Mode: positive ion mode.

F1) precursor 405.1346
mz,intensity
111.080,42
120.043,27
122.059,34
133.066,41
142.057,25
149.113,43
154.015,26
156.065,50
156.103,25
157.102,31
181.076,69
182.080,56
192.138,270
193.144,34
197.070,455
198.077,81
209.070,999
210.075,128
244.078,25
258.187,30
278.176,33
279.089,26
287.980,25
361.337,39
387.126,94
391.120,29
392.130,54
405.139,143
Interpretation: Ranked ion formulas (unconfirmed): C21H23ClFN2O3+ 0.90. The first would be C21H22ClFN2O3 as [M+H]+. Under C21H23ClFN2O3+: assigned ions: 387.126 C21H21ClFN2O2+, 197.070 C12H9N2O+, 182.080 C9H12NO3+, 156.065 C7H10NO3+, 133.066 C6H10FO2+, 111.080 C7H11O+. Observed at 414 s.

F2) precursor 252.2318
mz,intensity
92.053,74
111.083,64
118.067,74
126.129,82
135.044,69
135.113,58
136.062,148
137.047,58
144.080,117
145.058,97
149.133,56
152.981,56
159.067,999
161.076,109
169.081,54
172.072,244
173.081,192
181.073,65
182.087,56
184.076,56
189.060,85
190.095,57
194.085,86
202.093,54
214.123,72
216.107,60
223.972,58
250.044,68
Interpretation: Small ions: 149.133 C11H17+. Observed at 415 s.

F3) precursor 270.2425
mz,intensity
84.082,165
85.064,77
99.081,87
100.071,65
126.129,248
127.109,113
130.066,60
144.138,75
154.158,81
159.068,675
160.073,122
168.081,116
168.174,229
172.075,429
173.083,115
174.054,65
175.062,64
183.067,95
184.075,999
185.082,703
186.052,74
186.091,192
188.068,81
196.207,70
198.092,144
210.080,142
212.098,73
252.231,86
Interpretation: Small ions: 168.174 C11H22N+, 154.158 C10H20N+, 99.081 C6H11O+. Observed at 412 s.

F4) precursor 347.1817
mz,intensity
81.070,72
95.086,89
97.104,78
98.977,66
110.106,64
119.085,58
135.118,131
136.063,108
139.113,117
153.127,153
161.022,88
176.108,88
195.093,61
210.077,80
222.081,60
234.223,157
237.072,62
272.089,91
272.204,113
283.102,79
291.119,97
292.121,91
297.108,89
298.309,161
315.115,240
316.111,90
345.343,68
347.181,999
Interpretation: Neutral losses: C4H8 to 291.119. Small ions: 139.113 C9H15O+, 119.085 C9H11+, 95.086 C7H11+, 81.070 C6H9+. Observed at 386 s.

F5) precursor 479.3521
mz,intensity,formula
83.087,22,
85.101,40,
95.085,22,
97.104,46,
98.105,22,
125.096,179,C8H13O+
126.100,40,
135.118,86,
136.120,38,
143.105,120,C8H15O2+
153.126,205,C10H17O+
154.131,43,
171.138,108,C10H19O2+
172.142,33,
211.087,58,
212.091,55,C10H14NO4+
239.237,34,
241.059,22,
270.189,40,
272.193,32,
296.200,24,
296.294,999,C19H38NO+
297.297,251,
306.176,33,
445.703,23,
476.795,45,
477.300,52,
477.804,31,
Interpretation: Tentative composition C24H51N2O5S+. A better scan would help confirm this. Confidence 0.70. Observed at 390 s.
Possible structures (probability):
  CCCCCCCCCCCCCCCC(=O)NCCC[N+](C)(C)CC(O)CS(=O)(=O)[O-] as [M+H]+: 0.25
  CCCCCCCCCCCCCCCC(=O)NCCC[N+](C)(C)CCCOS(=O)(=O)O as [M]+: 0.03
  not listed: 0.72

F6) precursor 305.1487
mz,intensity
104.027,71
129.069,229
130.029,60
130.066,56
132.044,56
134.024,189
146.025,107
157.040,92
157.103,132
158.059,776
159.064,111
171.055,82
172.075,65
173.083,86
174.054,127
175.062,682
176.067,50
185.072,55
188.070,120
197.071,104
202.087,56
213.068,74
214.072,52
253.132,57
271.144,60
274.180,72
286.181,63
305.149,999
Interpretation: The ion is C19H22NaO2+. Another ion of the same compound would help confirm this. Some main peaks are unassigned, so the spectrum may be mixed. Observed at 371 s.

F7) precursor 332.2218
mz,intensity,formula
69.072,47,
95.088,63,
105.034,51,C7H5O+
125.097,124,
135.116,50,C10H15+
144.082,43,C10H10N+
146.062,51,
149.061,126,
153.128,93,C10H17O+
157.106,41,
158.063,64,
159.070,145,
160.071,53,
162.053,63,
172.076,57,C11H10NO+
174.052,51,
176.070,211,C10H10NO2+
198.093,73,
199.095,75,
210.082,55,
286.098,40,
288.195,47,C18H26NO2+ loss of C2H4O
314.212,999,C20H28NO2+ loss of H2O
315.213,172,
316.217,68,
330.205,42,
330.333,126,
332.222,397,C20H30NO3+ precursor
Interpretation: Tentative composition C20H30NO3+. Confidence 0.77. Observed at 369 s.

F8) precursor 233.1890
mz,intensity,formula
69.072,19,
98.061,18,
105.069,86,C8H9+
107.932,17,
119.084,28,
129.071,26,
133.064,62,C9H9O+
133.101,62,C10H13+
135.124,35,
137.100,39,
147.115,47,C11H15+ loss of C5H10O
157.127,18,
158.115,24,
159.082,47,
159.120,18,
161.096,123,C11H13O+ loss of C5H12
173.095,19,
175.066,19,
184.123,23,
187.110,55,
201.127,93,
202.128,50,
203.141,51,C14H19O+ loss of C2H6
204.150,18,
217.158,775,C15H21O+ loss of CH4
218.048,18,
218.164,80,
233.190,999,C16H25O+ precursor
Interpretation: C16H25O+; most likely C16H24O as [M+H]+. No structure assigned. Confidence 0.77. Observed at 410 s.
Possible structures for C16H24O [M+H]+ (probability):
  1-(3,5-ditert-butylphenyl)ethanone, CC(=O)c1cc(C(C)(C)C)cc(C(C)(C)C)c1: 0.10
  not listed: 0.90

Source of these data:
Organism or sample type: Pseudomonas aeruginosa
Instrument: impact
Study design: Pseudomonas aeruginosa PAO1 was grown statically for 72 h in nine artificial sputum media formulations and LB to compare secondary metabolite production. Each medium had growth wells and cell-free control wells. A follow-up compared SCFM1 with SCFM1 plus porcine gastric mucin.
Run details: medium: SCFM3 artificial sputum medium; setting: static 24-well plate, 37 C; porcine gastric mucin % w/v: 0.5; strain: PAO1; time: 72 h
Study: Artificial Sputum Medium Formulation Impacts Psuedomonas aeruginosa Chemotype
Keywords: artificial sputum medium, ASM, Biofilm
